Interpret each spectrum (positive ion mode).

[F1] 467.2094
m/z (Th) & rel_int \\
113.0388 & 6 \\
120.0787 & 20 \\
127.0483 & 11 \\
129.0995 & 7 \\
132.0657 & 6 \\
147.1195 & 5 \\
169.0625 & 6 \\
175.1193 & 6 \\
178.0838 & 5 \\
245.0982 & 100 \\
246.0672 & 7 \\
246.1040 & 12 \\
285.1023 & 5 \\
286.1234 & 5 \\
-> By mass alone: 113.0388 C9H5+. Candidate ion formulas, none certain: C25H31N4O3S+, score 0.12. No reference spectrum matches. Elutes at 0.5 min.

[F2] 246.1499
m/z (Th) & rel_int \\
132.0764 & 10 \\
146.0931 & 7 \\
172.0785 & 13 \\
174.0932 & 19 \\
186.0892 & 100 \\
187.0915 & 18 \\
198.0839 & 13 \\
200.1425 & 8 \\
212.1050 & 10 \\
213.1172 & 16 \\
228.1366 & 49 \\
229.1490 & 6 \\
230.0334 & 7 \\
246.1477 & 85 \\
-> Candidate ion formulas, none certain: C15H20NO2+, score 0.76. Top candidate: [M+H]+ of C15H19NO2. Under C15H20NO2+: fragments: 228.1366 C15H18NO+, 212.1050 C14H14NO+, 200.1425 C14H18N+, 186.0892 C12H12NO+. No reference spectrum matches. Elutes at 1.6 min.

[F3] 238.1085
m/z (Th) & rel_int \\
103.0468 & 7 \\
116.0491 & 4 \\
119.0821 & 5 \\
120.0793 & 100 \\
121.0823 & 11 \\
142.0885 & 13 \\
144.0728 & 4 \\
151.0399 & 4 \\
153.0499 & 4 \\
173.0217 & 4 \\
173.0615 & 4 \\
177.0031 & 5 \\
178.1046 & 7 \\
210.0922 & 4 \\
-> Likely N-lactoyl-phenylalanine, CC(O)C(=O)NC(Cc1ccccc1)C(=O)O (C12H15NO4, [M+H]+). Class: Carboxylic acids and derivatives. This scan alone may not settle the call. (p = 0.85). Elutes at 3.1 min.
Chance of each structure for C12H15NO4 [M+H]+: 0.85 N-lactoyl-phenylalanine, CC(O)C(=O)NC(Cc1ccccc1)C(=O)O; 0.15 other
Peaks: 116.0491 C8H6N+; 120.0793 C8H10N+ phenylalanine immonium

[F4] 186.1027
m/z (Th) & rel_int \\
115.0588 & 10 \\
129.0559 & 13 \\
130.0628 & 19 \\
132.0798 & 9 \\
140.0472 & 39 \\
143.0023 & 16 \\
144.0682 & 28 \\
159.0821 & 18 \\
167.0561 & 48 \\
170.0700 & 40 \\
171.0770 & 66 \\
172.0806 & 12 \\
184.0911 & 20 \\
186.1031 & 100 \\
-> Ion formula C11H12N3+; adduct and structure open. This scan alone may not settle the call. Elutes at 3.8 min.

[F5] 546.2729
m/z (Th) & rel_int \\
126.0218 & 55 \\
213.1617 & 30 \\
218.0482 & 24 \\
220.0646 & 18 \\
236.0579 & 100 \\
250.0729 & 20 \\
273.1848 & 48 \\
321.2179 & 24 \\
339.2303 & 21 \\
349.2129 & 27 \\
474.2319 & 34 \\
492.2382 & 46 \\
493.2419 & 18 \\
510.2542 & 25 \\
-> Ion formula probably C26H44NO9S+. This ion alone may not settle the call. (p = 0.72). Elutes at 3.8 min.
Peaks: 126.0218 C2H8NO3S+; 213.1617 C16H21+; 220.0646 C8H14NO4S+; 236.0579 C8H14NO5S+; 321.2179 C23H29O+; 339.2303 C23H31O2+; 349.2129 C24H29O2+; 474.2319 C26H36NO5S+ loss of H8O4; 492.2382 C26H38NO6S+ loss of 3 H2O; 510.2542 C26H40NO7S+ loss of 2 H2O

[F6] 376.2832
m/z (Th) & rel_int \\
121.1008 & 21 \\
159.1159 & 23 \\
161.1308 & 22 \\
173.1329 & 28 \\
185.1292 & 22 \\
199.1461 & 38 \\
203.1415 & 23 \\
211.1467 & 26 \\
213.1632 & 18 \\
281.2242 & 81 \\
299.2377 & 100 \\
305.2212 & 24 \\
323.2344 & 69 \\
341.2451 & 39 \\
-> Likely formula C23H37NO3 ([M+H]+, ion C23H38NO3+). Class: Steroids and steroid derivatives. (p = 0.73). Elutes at 4.4 min.
Chance of each structure: 0.16 CC(CC(N)=O)C1CCC2C3C(O)CC4CC(=O)CCC4(C)C3CCC12C as [M+H]+ (in silico); 0.06 Pregnenolone acetate, CC(=O)OC1CCC2(C)C(=CCC3C2CCC2(C)C(C(C)=O)CCC32)C1 as [M+NH4]+; 0.04 CC(=O)C1C(CC(N)=O)CC2C3CCC4CC(O)CCC4(C)C3CCC21C as [M+H]+; 0.74 other
Peaks: 121.1008 C9H13+; 159.1159 C12H15+; 161.1308 C12H17+; 173.1329 C13H17+; 199.1461 C15H19+; 203.1415 C14H19O+; 213.1632 C16H21+; 281.2242 C21H29+ loss of C2H9NO3; 299.2377 C21H31O+ loss of C2H7NO2; 323.2344 C23H31O+ loss of 2 H2O + NH3; 341.2451 C23H33O2+ loss of H2O + NH3

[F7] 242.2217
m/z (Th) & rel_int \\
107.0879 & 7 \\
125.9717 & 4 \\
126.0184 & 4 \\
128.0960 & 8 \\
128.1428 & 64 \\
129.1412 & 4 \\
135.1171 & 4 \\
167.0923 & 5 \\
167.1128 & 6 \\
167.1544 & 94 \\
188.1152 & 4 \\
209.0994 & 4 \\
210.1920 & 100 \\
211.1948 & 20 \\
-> Likely formula C13H27N3O ([M+H]+, ion C13H28N3O+). (p = 0.87). Elutes at 4.6 min.
Chance of each structure for C13H27N3O [M+H]+: 0.48 CN=C(NCCOC)N1CCC(CC(C)C)C1; 0.52 other
Peaks: 128.1428 C8H18N+; 135.1171 C10H15+; 167.1544 C10H19N2+ loss of C3H9NO

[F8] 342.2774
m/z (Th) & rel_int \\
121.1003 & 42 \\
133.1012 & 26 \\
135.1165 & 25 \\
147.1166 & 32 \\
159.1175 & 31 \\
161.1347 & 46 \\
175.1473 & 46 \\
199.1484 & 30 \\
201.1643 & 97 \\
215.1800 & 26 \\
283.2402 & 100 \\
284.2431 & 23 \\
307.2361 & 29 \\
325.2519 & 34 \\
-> Likely formula C23H39NO3 ([M+H-2H2O]+, ion C23H36NO+). Class: Steroids and steroid derivatives. (p = 0.75). Elutes at 4.7 min.
Chance of each structure for C23H39NO3 [M+H-2H2O]+: 0.29 CC(CC(N)=O)C1CCC2C3C(O)CC4CC(O)CCC4(C)C3CCC12C; 0.26 CC(CC(N)=O)C1CCC2C3CCC4CC(O)CCC4(C)C3CC(O)C12C; 0.45 other
Peaks: 121.1003 C9H13+; 133.1012 C10H13+; 135.1165 C10H15+; 147.1166 C11H15+; 159.1175 C12H15+; 175.1473 C13H19+; 199.1484 C15H19+; 201.1643 C15H21+; 215.1800 C16H23+; 283.2402 C21H31+ loss of C2H5NO; 325.2519 C23H33O+ loss of NH3

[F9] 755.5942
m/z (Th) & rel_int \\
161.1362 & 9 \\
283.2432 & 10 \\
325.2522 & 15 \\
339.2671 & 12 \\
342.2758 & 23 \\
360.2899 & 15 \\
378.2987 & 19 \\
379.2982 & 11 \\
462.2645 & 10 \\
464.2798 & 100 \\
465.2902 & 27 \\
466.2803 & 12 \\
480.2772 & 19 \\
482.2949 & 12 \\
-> Ion formula C46H79N2O6+; adduct and structure open. This scan alone may not settle the call. Much of the strong signal is not assigned to this ion. Elutes at 4.7 min.

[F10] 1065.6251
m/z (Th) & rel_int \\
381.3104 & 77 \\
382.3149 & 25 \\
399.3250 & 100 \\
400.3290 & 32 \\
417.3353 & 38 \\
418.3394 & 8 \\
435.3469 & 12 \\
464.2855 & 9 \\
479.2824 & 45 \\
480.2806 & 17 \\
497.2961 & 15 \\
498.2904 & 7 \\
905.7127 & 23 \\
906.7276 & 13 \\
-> Ion formula probably C54H97O16S2+. (p = 0.65). Elutes at 5.0 min.
Peaks: 381.3104 C27H41O+

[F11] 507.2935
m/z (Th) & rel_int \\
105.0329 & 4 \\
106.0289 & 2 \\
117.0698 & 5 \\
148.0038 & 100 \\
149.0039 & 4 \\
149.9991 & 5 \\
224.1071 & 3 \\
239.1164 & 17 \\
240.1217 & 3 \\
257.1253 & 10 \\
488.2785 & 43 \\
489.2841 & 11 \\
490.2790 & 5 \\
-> Candidate ion formulas, none certain: C20H49N2O8P2+, score 0.20. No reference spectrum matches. Elutes at 5.3 min.

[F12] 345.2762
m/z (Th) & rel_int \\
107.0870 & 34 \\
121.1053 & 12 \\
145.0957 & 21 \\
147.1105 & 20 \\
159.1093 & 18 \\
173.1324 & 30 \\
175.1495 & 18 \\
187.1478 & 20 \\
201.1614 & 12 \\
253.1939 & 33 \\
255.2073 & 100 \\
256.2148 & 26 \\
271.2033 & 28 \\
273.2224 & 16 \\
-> Ion formula probably C23H37O2+. Class: Steroids and steroid derivatives. (p = 0.84). Elutes at 5.6 min.
Peaks: 107.0870 C8H11+; 173.1324 C13H17+; 175.1495 C13H19+; 187.1478 C14H19+; 201.1614 C15H21+; 255.2073 C19H27+ loss of C4H10O2; 271.2033 C19H27O+ loss of C4H10O; 273.2224 C19H29O+ loss of C4H8O

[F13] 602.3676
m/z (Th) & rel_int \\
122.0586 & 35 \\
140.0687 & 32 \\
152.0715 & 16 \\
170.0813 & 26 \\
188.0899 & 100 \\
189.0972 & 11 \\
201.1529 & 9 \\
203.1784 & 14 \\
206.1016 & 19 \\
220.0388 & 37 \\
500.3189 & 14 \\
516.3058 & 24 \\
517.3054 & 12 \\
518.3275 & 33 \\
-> Candidate ion formulas, none certain: C34H52NO8+, score 0.17. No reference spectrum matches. Elutes at 5.9 min.

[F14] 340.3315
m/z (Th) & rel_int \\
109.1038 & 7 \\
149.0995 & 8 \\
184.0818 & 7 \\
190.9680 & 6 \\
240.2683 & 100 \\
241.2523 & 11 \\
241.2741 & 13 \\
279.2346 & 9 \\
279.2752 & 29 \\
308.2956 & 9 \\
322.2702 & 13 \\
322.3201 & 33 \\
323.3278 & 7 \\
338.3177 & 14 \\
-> Precursor loses H2O to 322.3201. Candidate ion formulas, none certain: C20H42N3O+, score 0.76. Top candidate: [M+H]+ of C20H41N3O. Under C20H42N3O+: fragment formulas: 322.3201 C20H40N3+, 241.2523 C16H33O+, 240.2683 C16H34N+. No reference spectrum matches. Elutes at 6.2 min.

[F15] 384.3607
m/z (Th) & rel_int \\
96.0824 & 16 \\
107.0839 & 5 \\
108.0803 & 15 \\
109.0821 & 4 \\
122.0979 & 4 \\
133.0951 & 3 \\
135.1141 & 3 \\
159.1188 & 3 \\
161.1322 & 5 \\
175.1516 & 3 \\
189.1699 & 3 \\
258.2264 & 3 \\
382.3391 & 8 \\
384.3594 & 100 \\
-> By mass alone: 133.0951 C5H13N2O2+, 122.0979 C8H12N+, 96.0824 C6H10N+. No formula scored well. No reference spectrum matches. Elutes at 6.8 min.

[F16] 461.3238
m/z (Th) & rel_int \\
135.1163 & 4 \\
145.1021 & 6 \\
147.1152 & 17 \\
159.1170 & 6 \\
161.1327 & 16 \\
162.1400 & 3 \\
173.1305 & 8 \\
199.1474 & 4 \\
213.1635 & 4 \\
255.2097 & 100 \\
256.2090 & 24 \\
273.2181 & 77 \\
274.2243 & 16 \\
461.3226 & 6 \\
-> Likely formula C28H44O5 ([M+H]+, ion C28H45O5+). (p = 0.76). Elutes at 7.0 min.
Chance of each structure for C28H44O5 [M+H]+: 0.17 COC(=O)C1C(C)COC12OC1CC3C4CCC5CC(O)CCC5(C)C4CCC3(C)C1C2C; 0.83 other
Peaks: 145.1021 C11H13+; 147.1152 C11H15+; 159.1170 C12H15+; 161.1327 C12H17+; 173.1305 C13H17+; 199.1474 C15H19+; 213.1635 C16H21+; 255.2097 C19H27+; 273.2181 C19H29O+; 461.3226 precursor

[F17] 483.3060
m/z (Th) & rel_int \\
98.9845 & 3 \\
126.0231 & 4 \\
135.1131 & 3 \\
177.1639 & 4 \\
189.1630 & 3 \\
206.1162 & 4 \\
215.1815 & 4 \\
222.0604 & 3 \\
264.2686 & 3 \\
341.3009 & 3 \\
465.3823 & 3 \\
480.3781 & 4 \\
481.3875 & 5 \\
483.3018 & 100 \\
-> Ion formula probably C28H44NaO5+. This ion alone may not settle the call. Elutes at 7.0 min.

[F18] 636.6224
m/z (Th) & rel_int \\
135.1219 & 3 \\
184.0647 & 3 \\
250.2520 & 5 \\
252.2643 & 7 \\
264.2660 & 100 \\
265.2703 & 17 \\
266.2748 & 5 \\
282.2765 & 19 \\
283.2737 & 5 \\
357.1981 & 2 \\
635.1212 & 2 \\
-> Likely formula C41H81NO3 ([M+H]+, ion C41H82NO3+). Class: Sphingolipids. This scan alone may not settle the call. (p = 0.93). Elutes at 7.4 min.
Peaks: 250.2520 C17H32N+; 264.2660 C18H34N+; 282.2765 C18H36NO+

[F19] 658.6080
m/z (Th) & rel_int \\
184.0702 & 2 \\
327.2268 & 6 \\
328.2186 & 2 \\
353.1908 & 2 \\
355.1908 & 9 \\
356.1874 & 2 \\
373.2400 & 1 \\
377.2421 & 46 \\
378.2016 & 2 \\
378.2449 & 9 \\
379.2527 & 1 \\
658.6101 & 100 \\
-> Ion formula probably C41H81NNaO3+. This ion alone may not settle the call. Elutes at 7.7 min.

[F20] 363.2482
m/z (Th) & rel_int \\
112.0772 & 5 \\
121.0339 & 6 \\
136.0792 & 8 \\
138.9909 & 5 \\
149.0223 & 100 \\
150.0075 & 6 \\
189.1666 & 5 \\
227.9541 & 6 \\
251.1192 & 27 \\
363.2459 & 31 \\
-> Ion formula probably C20H36NaO4+. This scan alone may not settle the call. Elutes at 7.9 min.

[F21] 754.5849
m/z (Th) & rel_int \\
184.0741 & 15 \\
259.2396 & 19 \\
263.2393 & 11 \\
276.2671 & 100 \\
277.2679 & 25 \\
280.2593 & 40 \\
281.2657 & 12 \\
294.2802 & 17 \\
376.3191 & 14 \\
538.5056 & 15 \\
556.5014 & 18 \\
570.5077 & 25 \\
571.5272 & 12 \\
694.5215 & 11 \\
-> Likely formula C43H79NO9 ([M+H]+, ion C43H80NO9+). (p = 0.94). Elutes at 8.7 min.
Peaks: 184.0741 C12H10NO+; 259.2396 C19H31+; 263.2393 C18H31O+; 276.2671 C19H34N+; 294.2802 C19H36NO+; 376.3191 C24H42NO2+; 570.5077 C34H68NO5+; 694.5215 C40H72NO8+ loss of C3H8O

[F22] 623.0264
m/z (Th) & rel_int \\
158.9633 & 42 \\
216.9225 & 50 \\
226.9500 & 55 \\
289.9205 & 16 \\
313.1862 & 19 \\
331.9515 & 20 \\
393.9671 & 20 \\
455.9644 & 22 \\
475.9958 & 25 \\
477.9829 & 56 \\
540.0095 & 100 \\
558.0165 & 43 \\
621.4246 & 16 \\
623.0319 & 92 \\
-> Likely inorganic or metal-containing ion. This scan alone may not settle the call. (p = 0.78). Elutes at 9.0 min.

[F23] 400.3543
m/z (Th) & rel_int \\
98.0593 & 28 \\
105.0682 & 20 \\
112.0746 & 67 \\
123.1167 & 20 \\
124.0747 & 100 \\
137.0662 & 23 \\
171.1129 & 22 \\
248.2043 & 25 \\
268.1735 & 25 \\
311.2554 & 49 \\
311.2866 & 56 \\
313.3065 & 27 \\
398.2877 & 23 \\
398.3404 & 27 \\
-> [M+H]+ of C27H45NO; a weak lead is Olesoxime, CC(C)CCCC(C)C1CCC2C3CCC4=CC(=NO)CCC4(C)C3CCC12C or something close to it. Elutes at 9.1 min.

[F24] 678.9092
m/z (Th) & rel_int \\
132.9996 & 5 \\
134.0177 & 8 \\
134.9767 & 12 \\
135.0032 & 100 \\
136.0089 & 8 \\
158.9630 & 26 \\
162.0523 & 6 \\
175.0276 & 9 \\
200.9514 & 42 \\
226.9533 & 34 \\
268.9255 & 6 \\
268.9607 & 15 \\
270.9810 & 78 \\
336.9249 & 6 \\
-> Likely inorganic or metal-containing ion. (p = 0.80). Elutes at 12.0 min.

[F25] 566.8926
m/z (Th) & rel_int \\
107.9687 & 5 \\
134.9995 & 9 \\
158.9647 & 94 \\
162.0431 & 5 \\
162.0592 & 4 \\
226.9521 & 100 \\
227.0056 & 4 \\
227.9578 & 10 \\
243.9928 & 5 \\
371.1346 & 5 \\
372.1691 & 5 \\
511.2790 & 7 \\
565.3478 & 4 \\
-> Likely inorganic or metal-containing ion. (p = 0.80). Elutes at 12.2 min.

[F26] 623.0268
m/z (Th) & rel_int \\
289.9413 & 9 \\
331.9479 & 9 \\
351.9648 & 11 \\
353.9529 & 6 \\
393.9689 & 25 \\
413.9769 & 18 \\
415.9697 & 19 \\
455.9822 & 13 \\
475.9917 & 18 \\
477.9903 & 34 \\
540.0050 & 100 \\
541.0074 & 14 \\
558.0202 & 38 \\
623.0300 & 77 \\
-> Likely inorganic or metal-containing ion. This scan alone may not settle the call. (p = 0.78). Elutes at 12.4 min.

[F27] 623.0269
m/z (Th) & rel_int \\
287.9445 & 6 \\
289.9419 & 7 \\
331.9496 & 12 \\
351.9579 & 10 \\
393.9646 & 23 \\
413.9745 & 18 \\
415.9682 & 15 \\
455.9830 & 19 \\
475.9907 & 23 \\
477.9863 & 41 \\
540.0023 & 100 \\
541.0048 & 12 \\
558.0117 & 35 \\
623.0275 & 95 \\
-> Likely inorganic or metal-containing ion. (p = 0.80). Elutes at 14.0 min.

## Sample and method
Source given for the study: animalia
Instrument: maXis
Preparation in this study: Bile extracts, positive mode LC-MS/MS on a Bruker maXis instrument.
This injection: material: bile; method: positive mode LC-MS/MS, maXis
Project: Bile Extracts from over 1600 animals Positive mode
